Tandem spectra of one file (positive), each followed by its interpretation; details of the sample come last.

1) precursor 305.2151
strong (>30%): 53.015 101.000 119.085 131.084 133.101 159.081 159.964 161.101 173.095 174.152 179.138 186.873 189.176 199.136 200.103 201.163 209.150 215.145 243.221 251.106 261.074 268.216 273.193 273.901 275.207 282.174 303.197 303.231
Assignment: Best ion formula, uncertain: C19H29O3+. This scan alone may not settle the call. RT 5.6 min.

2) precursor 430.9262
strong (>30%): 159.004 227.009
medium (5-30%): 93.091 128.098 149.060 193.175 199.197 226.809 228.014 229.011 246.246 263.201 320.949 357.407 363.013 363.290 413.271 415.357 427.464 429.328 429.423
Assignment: Likely inorganic or metal-containing ion. This scan alone may not settle the call. RT 11.0 min.

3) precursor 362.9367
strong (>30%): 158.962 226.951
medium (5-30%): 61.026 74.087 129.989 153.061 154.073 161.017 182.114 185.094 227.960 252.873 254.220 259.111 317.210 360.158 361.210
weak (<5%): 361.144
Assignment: Likely inorganic or metal-containing ion. RT 11.8 min.

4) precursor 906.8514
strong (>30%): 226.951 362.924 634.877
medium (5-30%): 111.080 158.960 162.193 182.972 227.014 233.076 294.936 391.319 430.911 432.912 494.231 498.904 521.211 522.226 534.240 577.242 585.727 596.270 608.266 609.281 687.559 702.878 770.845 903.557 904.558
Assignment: Best ion formula, uncertain: C57H112NO6+. Some main peaks are unassigned, so the spectrum may be mixed. RT 12.1 min.

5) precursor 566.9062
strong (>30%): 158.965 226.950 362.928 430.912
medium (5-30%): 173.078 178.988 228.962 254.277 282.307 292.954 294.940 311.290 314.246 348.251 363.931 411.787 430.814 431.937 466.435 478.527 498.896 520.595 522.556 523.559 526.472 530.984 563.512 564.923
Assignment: Likely inorganic or metal-containing ion. This scan alone may not settle the call. RT 12.4 min.

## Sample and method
Organism: Cyanobacteria
Instrument: maXis
Preparation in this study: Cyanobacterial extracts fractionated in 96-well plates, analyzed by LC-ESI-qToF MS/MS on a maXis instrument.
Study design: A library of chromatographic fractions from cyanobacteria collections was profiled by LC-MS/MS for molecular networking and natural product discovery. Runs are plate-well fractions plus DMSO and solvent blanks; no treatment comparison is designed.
Method: LC-ESI-qToF MS/MS, maXis
Study: Cyanobacteria
